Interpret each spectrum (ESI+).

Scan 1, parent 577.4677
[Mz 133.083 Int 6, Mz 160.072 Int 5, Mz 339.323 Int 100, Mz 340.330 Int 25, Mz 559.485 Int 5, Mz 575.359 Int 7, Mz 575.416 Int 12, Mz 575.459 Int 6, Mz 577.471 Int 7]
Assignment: Ion formula probably C32H65O8+. Estimated probability 0.57. RT 8.6 min.
Annotated peaks: 577.471 C32H65O8+ precursor | 339.323 C22H43O2+
Chance of each structure for C32H64O8 [M+H]+: CCCCCCCCCCCCCCCCCC(=O)OCCCCOCCOCCOCCOCCOCCO: 0.19 | CCCCCCCCC=CCCCCCCCCOCCOCCOCCOCCOCCOCCOCCO: 0.04 | something else: 0.77

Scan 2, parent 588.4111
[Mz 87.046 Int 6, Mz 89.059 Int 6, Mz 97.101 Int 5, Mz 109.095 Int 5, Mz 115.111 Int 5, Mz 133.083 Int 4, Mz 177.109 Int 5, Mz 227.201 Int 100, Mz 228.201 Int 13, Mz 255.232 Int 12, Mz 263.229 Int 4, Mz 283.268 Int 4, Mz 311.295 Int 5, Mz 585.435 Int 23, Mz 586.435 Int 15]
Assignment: Ion formula probably C31H58NO9+. A better scan would help confirm this. Estimated probability 0.79. RT 8.6 min.
Annotated peaks: 311.295 C20H39O2+ | 255.232 C16H31O2+ | 227.201 C14H27O2+ | 115.111 C7H15O+ | 97.101 C7H13+

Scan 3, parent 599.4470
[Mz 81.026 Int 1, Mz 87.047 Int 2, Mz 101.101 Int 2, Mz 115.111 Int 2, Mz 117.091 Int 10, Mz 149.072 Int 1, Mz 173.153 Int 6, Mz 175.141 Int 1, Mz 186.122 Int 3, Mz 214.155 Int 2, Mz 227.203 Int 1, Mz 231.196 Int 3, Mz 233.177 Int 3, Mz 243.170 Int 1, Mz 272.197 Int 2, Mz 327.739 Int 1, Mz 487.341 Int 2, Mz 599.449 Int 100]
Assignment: Ion formula probably C34H63O8+. A better scan would help confirm this. RT 8.6 min.

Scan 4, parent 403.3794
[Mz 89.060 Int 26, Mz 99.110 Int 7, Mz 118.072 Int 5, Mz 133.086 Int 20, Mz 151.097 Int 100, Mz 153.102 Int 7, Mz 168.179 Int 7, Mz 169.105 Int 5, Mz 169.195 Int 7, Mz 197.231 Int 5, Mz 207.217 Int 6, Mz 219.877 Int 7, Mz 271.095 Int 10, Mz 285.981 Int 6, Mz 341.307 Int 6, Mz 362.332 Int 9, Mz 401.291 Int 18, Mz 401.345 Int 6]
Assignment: Ion formula probably C24H51O4+. RT 8.6 min.

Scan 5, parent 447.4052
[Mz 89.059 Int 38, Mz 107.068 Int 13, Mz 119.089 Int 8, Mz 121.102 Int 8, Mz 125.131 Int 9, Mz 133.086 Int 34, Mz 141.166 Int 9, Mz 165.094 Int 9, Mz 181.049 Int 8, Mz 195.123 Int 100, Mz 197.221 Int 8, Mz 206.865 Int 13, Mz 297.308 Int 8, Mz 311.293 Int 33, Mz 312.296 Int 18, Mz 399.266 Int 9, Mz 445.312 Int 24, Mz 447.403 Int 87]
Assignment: Tentatively 2-[2-[2-(2-octadecoxyethoxy)ethoxy]ethoxy]ethanol, CCCCCCCCCCCCCCCCCCOCCOCCOCCOCCO or a related isomer (C26H54O5, [M+H]+). A better scan would help confirm this. Estimated probability 0.63. RT 8.5 min.
Annotated peaks: 447.403 C26H55O5+ precursor | 195.123 C8H19O5+ | 121.102 C9H13+
Chance of each structure for C26H54O5 [M+H]+: 2-[2-[2-(2-octadecoxyethoxy)ethoxy]ethoxy]ethanol, CCCCCCCCCCCCCCCCCCOCCOCCOCCOCCO: 0.63 | something else: 0.37

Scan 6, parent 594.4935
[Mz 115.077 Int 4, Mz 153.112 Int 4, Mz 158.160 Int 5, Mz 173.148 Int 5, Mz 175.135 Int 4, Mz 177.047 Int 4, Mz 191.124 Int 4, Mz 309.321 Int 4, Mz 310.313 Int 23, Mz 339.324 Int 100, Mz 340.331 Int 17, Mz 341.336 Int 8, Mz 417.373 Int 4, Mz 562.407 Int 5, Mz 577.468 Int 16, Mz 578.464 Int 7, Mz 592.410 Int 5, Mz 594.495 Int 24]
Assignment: Ion formula probably C32H68NO8+. Another ion of the same compound would help confirm this. Much of the strong signal is not assigned to this ion. RT 8.6 min.

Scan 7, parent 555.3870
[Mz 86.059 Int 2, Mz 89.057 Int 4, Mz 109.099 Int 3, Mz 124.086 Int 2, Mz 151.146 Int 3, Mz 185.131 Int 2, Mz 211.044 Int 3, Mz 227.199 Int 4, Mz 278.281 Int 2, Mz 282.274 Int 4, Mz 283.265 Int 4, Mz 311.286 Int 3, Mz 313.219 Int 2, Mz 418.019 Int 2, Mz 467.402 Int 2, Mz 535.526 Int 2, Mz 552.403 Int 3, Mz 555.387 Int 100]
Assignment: Ion formula C29H56NaO8+; adduct and structure open. Another ion of the same compound would help confirm this. RT 8.5 min.

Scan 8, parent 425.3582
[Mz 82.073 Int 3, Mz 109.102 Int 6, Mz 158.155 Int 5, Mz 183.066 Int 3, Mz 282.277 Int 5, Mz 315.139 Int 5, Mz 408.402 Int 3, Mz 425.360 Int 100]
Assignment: Ion formula probably C24H50NaO4+. Another ion of the same compound would help confirm this. RT 8.6 min.

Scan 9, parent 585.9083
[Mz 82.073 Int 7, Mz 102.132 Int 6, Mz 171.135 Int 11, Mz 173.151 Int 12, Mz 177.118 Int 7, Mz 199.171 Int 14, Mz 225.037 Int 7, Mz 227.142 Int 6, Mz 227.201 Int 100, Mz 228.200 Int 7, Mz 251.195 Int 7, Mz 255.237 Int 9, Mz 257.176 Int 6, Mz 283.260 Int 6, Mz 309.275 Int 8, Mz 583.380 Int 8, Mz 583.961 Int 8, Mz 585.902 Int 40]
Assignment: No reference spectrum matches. No formula scored well. RT 8.6 min.

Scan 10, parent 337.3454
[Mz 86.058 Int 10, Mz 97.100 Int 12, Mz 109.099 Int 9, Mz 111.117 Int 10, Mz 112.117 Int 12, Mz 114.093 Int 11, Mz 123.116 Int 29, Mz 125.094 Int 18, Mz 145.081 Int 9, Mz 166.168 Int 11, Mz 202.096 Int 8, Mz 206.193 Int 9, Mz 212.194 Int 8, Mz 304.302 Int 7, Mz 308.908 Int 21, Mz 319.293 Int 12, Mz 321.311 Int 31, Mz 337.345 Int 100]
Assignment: Ion formula C23H45O+; adduct and structure open. A better scan would help confirm this. RT 8.7 min.

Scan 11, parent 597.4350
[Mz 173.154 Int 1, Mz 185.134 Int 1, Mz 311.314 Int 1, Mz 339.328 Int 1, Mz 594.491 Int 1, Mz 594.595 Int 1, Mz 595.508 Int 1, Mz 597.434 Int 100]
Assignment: Ion formula probably C32H62NaO8+. Another ion of the same compound would help confirm this. RT 8.7 min.

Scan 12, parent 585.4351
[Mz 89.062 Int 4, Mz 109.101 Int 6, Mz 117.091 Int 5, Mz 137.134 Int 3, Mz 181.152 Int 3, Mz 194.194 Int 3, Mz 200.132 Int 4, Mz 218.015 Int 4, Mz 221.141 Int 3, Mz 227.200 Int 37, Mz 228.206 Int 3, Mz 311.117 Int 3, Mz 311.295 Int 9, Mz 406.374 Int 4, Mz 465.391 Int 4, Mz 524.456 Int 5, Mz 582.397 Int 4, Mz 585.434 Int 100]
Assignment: Ion formula probably C33H61O8+. A better scan would help confirm this. Estimated probability 0.77. RT 8.5 min.
Annotated peaks: 585.434 C33H61O8+ precursor | 465.391 C29H53O4+ loss of C4H8O4 | 311.295 C20H39O2+ | 227.200 C14H27O2+ | 117.091 C6H13O2+ | 109.101 C8H13+

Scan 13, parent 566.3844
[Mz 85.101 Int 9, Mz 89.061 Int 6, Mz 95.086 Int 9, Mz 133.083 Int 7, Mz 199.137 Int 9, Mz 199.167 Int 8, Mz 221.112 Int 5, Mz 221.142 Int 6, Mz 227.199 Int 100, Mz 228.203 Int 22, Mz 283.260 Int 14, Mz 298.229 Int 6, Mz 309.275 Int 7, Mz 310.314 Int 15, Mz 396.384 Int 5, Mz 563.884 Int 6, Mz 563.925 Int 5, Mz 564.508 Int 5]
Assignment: Ion formula probably C28H57NO8P+. A better scan would help confirm this. Estimated probability 0.79. RT 8.6 min.
Annotated peaks: 396.384 C25H50NO2+ loss of C3H7O6P | 227.199 C14H27O2+ | 95.086 C7H11+ | 85.101 C6H13+

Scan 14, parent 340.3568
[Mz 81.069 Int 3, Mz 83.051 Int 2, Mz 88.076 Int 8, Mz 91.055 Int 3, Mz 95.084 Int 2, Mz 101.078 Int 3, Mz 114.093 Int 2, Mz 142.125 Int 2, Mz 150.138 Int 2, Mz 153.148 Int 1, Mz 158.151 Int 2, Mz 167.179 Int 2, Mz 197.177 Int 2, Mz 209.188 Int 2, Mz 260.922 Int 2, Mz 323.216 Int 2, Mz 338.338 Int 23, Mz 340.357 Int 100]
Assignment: Ion formula probably C22H46NO+. RT 8.6 min.

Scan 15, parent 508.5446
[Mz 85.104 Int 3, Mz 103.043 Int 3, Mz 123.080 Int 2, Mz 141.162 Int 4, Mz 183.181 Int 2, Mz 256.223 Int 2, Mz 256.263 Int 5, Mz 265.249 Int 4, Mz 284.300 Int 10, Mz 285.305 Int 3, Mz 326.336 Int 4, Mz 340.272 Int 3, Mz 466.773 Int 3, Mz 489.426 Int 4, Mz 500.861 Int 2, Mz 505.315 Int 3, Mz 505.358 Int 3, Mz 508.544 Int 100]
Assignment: Ion formula probably C34H70NO+. A better scan would help confirm this. RT 8.7 min.

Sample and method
Organism: Homo sapiens
Acquired on: maXis
Study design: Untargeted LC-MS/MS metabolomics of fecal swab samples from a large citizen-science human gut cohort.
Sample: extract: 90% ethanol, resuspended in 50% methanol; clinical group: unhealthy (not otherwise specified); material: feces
Dataset: AmericanGut3K dataset
Keywords: Fecal
Repository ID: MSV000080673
